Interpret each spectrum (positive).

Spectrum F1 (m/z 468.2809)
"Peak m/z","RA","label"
"468.280","100","C22H38N5O6+ (precursor)"
"181.098","78","C9H13N2O2+"
"209.091","76","C10H13N2O3+"
"260.196","42","C12H26N3O3+"
"314.115","36",""
"147.113","36","C6H15N2O2+"
"130.086","23","C6H12NO2+"
"243.077","18","C13H11N2O3+"
"129.102","18","C6H13N2O+"
"210.097","15",""
"84.079","14",""
"373.169","14",""
"231.067","14",""
"86.096","11","C5H12N+"
"188.074","11",""
"197.091","10","C9H13N2O3+"
"277.113","10","C9H17N4O6+"
"182.099","9",""
"183.148","9","C10H19N2O+"
"327.157","9",""
"217.078","9",""
"249.083","9","C7H13N4O6+"
Result: Likely formula C22H37N5O6 ([M+H]+, ion C22H38N5O6+). Elutes at 112 s.
Ranked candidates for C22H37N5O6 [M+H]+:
13% CC(C)CC(NC(=O)C1CCCN1C(=O)C1CCC(=O)N1)C(=O)NC(CCCCN)C(=O)O (in silico)
5% CCC(C)C(NC(=O)C1CCCN1C(=O)C1CCC(=O)N1)C(=O)NC(CCCCN)C(=O)O (in silico)
82% not listed

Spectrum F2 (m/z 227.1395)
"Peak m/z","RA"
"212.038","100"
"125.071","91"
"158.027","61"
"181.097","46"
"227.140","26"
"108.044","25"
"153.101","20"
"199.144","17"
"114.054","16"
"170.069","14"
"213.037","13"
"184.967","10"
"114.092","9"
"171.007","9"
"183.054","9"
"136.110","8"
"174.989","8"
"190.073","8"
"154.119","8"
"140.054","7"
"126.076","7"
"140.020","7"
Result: Best ion formula, uncertain: C11H19N2O3+. This scan alone may not settle the call. Elutes at 115 s.

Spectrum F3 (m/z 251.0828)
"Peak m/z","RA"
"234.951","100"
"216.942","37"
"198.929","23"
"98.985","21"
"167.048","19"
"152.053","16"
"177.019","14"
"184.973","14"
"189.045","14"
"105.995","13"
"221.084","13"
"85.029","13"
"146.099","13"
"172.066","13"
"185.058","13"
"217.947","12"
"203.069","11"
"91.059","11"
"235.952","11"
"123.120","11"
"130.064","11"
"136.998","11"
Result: Best ion formula, uncertain: C10H16N2NaO2S+. Another ion of the same compound would help confirm this. Some main peaks are unassigned, so the spectrum may be mixed. Elutes at 115 s.

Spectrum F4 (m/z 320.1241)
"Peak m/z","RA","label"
"188.071","100","C11H10NO2+"
"146.061","52",""
"159.092","49","C10H11N2+"
"144.079","34",""
"130.063","29",""
"231.066","19","C13H11O4+"
"205.098","16","C11H13N2O2+"
"274.116","14",""
"118.063","13",""
"129.101","12",""
"166.093","11",""
"289.110","11",""
"142.065","10","C10H8N+"
"147.065","10",""
"170.061","10",""
"189.074","10",""
"132.081","10","C9H10N+"
"86.093","9",""
"215.081","9","C12H11N2O2+"
"258.094","9",""
"149.072","9",""
"131.078","8",""
Result: Tentatively aspartyltryptophan, NC(CC(=O)O)C(=O)NC(Cc1c[nH]c2ccccc12)C(=O)O or a related isomer (C15H17N3O5, [M+H]+). Elutes at 115 s.
Ranked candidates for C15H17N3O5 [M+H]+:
56% aspartyltryptophan, NC(CC(=O)O)C(=O)NC(Cc1c[nH]c2ccccc12)C(=O)O
4% NC(CC(=O)NC(Cc1c[nH]c2ccccc12)C(=O)O)C(=O)O
40% not listed

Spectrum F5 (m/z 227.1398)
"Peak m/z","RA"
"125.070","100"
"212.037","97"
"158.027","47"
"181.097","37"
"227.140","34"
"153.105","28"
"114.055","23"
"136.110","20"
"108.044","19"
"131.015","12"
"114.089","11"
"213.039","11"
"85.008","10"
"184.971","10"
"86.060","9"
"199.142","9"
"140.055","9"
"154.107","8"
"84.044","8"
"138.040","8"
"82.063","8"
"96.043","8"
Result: Best ion formula, uncertain: C11H19N2O3+. This scan alone may not settle the call. Elutes at 116 s.

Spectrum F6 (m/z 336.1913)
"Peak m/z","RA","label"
"129.102","100","C6H13N2O+"
"84.081","55","C5H10N+"
"120.081","30","C8H10N+"
"114.104","18",""
"143.078","18",""
"86.060","18","C4H8NO+"
"282.151","16",""
"121.084","16",""
"189.124","15","C8H17N2O3+"
"297.048","15",""
"234.124","15","C12H16N3O2+"
"258.065","14",""
"175.120","13",""
"147.111","13",""
"227.137","12",""
"110.075","12",""
"111.088","12",""
"178.063","12","C10H10O3+•"
"288.133","12","C15H18N3O3+"
"114.087","11",""
"227.086","11",""
"179.036","11",""
Result: Likely formula C17H25N3O4 ([M+H]+, ion C17H26N3O4+). This scan alone may not settle the call. Elutes at 117 s.
Ranked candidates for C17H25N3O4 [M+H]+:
11% CC(=O)NC(Cc1ccccc1)C(=O)NC(CCCCN)C(=O)O
89% not listed

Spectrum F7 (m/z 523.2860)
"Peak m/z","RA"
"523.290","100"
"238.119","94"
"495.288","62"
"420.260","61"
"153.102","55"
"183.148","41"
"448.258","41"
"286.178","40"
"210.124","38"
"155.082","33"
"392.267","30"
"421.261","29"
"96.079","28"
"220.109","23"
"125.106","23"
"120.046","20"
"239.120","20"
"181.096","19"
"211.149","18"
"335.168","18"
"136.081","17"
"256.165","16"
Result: Losses from the precursor: CO to 495.288. Fragments with one fitting formula: 125.106 C7H13N2+. No formula scored well. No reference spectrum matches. Elutes at 120 s.

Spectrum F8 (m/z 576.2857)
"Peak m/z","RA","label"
"217.082","100","C8H13N2O5+"
"189.087","83","C7H13N2O4+"
"316.148","42",""
"185.163","33",""
"218.082","24","C12H12NO3+"
"171.079","20","C12H11O+"
"262.149","15","C9H20N5O4+"
"261.146","14","C11H21N2O5+"
"288.159","12","C17H22NO3+"
"148.062","12","C6H6N5+"
"429.232","12",""
"428.857","11",""
"375.146","10",""
"126.054","10","C6H8NO2+"
"213.161","10","C11H21N2O2+"
"408.208","10","C15H30N5O8+"
"190.086","9","C11H12NO2+"
"86.095","9",""
"84.045","9","C4H6NO+"
"229.113","8","C5H17N4O6+"
"242.115","8",""
"144.065","8","C6H10NO3+"
Result: Likely formula C24H41N5O11 ([M+H]+, ion C24H42N5O11+). Elutes at 121 s.
Ranked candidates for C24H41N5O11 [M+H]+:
18% CC(C)CC(NC(=O)C(NC(=O)C(NC(=O)C(N)CC(=O)O)C(C)O)C(C)C)C(=O)NC(CCC(=O)O)C(=O)O
82% not listed

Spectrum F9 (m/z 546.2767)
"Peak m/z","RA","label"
"187.072","100","C7H11N2O4+"
"141.065","36","C6H9N2O2+"
"86.095","36","C5H12N+"
"300.154","35","C13H22N3O5+"
"299.090","31","C17H15O5+"
"185.164","29","C10H21N2O+"
"281.078","27","C15H11N3O3+•"
"272.163","25",""
"230.113","24","C9H16N3O4+"
"247.126","24",""
"159.075","22",""
"367.146","21","C12H23N4O9+"
"248.134","20","C8H18N5O4+"
"413.155","19","C18H25N2O9+"
"399.219","19",""
"158.091","19","C6H12N3O2+"
"413.219","19","C22H29N4O4+"
"317.101","18",""
"259.094","17","C13H13N3O3+•"
"148.058","17",""
"228.108","17",""
"177.048","16",""
Result: Best ion formula, uncertain: C23H40N5O10+. Elutes at 124 s.
Ranked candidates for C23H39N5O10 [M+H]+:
6% CCC(C)C(NC(=O)C(CCC(=O)O)NC(=O)CN)C(=O)NC(CC(=O)O)C(=O)NC(CC(C)C)C(=O)O
4% CCC(C)C(N)C(=O)NC(C)C(=O)NC(CC(=O)O)C(=O)NC(CC(C)C)C(=O)NC(CC(=O)O)C(=O)O
90% not listed

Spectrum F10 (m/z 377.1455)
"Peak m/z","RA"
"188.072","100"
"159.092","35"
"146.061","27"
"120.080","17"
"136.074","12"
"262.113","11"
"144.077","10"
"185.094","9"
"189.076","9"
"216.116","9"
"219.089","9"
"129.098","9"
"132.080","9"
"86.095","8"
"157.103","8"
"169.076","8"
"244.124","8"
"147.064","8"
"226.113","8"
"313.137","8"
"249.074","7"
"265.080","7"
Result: Best ion formula, uncertain: C17H21N4O6+. This scan alone may not settle the call. Elutes at 127 s.

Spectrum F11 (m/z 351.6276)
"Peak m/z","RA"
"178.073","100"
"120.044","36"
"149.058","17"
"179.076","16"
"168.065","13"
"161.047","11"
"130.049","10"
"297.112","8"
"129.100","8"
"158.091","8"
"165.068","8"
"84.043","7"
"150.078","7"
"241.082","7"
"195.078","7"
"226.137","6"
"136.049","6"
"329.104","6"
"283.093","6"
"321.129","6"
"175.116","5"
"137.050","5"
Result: Fragments with one fitting formula: 130.049 C5H8NO3+, 84.043 C4H6NO+. No formula scored well. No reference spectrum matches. Elutes at 131 s.

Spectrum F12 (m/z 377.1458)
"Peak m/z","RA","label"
"188.071","100","C11H10NO2+"
"159.091","38","C10H11N2+"
"146.061","28",""
"205.098","22",""
"132.080","14","C9H10N+"
"130.064","12","C9H8N+"
"161.046","11","C7H5N4O+"
"110.070","11","C5H8N3+"
"189.070","10","C15H9+"
"170.058","10",""
"120.047","10",""
"155.084","9",""
"244.103","9",""
"129.102","8","C6H13N2O+"
"137.081","8","C5H13O4+"
"192.113","8","C10H14N3O+"
"217.115","8",""
"127.125","8",""
"136.039","7","C7H6NO2+"
"123.052","7",""
"145.059","7",""
"159.951","7",""
Result: Best ion formula, uncertain: C17H21N4O6+. Elutes at 131 s.
Ranked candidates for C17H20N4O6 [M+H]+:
17% NCC(=O)NC(CC(=O)O)C(=O)NC(Cc1c[nH]c2ccccc12)C(=O)O
14% NC(CC(=O)O)C(=O)NCC(=O)NC(Cc1c[nH]c2ccccc12)C(=O)O
6% NC(=O)NC(CCC(=O)NC(Cc1c[nH]c2ccccc12)C(=O)O)C(=O)O (in silico)
63% not listed

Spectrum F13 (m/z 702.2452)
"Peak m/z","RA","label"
"178.073","100","C7H8N5O+"
"297.110","35",""
"120.043","30","C7H6NO+"
"179.072","9",""
"525.185","6",""
"84.079","6",""
"644.009","5",""
"295.095","5",""
"526.184","5",""
"388.132","5",""
"129.101","4",""
"373.167","4",""
"298.115","3",""
"155.083","3",""
"187.109","3",""
"325.101","3",""
"171.073","3",""
"389.129","3",""
"316.127","3",""
"138.053","3",""
"368.189","3",""
"386.216","3",""
Result: Best ion formula, uncertain: C29H36N9O12+. Elutes at 134 s.
Ranked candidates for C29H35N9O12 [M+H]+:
32% Nc1nc2c(c(=O)[nH]1)N=C(CNc1ccc(C(=O)NC(CCC(=O)NC(CCC(=O)NC(CCC(=O)O)C(=O)O)C(=O)O)C(=O)O)cc1)CN2
68% not listed

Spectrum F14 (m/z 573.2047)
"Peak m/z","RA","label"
"178.073","100","C7H8N5O+"
"295.091","26",""
"120.045","24","C7H6NO+"
"297.111","24","C18H17O4+"
"143.082","11","C6H11N2O2+"
"129.103","11","C6H13N2O+"
"84.081","11","C5H10N+"
"136.060","10","C4H10NO4+"
"186.127","9","C13H16N+"
"179.076","9",""
"298.112","8",""
"241.080","8",""
"227.071","7","C14H11O3+"
"173.090","7",""
"329.183","7",""
"325.150","6",""
"96.043","6",""
"240.132","6",""
"286.138","6",""
"161.048","6",""
"115.085","6",""
"127.086","6","C6H11N2O+"
Result: Best ion formula, uncertain: C24H29N8O9+. Likely class: Carboxylic acids and derivatives. Elutes at 137 s.

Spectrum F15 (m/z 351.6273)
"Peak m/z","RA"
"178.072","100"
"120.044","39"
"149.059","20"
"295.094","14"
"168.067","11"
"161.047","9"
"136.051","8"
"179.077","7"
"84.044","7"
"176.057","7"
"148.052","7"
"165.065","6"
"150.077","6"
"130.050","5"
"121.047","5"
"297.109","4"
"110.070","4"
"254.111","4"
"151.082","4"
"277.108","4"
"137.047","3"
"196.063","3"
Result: Fragments with one fitting formula: 130.050 C5H8NO3+, 84.044 C4H6NO+. No formula scored well. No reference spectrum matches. Elutes at 139 s.

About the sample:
The study covers: Staphylococcus aureus, Staphylococcus haemolyticus, Acinetobacter pittii, Pantoea conspicua
Acquired on: maXis
Run details: method: C18 reversed phase, positive mode, maXis Impact; extract: 50% methanol; material: bacterial isolate extract
Data set: Metabolome vs Metagenome Project
Keywords: Bacteria, ISS
